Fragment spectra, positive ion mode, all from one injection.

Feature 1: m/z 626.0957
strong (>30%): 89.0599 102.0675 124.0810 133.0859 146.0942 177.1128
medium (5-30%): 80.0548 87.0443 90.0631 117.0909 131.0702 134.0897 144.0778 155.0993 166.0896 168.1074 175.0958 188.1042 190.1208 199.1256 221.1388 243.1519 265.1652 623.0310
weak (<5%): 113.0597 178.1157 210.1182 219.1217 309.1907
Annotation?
Low-mass fragments fit 131.0702 C6H11O3+, 89.0599 C4H9O2+, 87.0443 C4H7O2+. Possible markers: 89.0599 (polyethylene glycol unit). Retention 269 s.

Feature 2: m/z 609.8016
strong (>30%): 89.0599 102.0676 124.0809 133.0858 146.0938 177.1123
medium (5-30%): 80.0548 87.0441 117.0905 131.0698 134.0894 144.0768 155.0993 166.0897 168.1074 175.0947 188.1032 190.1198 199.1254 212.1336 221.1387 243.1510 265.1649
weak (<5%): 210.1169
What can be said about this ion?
Low-mass fragments fit 89.0599 C4H9O2+, 87.0441 C4H7O2+. Possible markers: 89.0599 (polyethylene glycol unit). Retention 269 s.

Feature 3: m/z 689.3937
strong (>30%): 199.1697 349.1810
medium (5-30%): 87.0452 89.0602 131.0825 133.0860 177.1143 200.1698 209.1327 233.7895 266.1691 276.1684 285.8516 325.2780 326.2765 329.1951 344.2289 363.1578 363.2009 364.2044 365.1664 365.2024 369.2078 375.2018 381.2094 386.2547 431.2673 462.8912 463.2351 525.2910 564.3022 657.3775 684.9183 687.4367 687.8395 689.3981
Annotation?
Low-mass fragments fit 89.0602 C4H9O2+. Retention 341 s.

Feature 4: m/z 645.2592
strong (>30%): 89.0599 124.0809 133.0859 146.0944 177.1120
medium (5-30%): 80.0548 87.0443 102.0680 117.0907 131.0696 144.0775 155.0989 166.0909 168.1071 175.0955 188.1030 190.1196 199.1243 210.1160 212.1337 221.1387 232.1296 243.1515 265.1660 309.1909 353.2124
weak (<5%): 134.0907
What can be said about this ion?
Low-mass fragments fit 89.0599 C4H9O2+, 87.0443 C4H7O2+. Possible markers: 89.0599 (polyethylene glycol unit). Retention 270 s.

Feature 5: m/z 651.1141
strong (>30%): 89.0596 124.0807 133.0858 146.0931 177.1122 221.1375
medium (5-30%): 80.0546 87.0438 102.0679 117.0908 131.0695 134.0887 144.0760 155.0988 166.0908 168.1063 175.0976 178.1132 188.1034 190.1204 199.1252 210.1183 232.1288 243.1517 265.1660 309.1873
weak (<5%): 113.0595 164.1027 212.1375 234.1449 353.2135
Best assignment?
Low-mass fragments fit 144.0760 C5H10N3O2+, 89.0596 C4H9O2+, 87.0438 C4H7O2+. Possible markers: 89.0596 (polyethylene glycol unit). Retention 272 s.

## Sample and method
Sample origin: Homo sapiens
Acquired on: maXis
Study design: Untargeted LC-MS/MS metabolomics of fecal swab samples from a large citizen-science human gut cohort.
Material: feces
Extract: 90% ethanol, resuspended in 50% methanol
Title: AmericanGut3K dataset
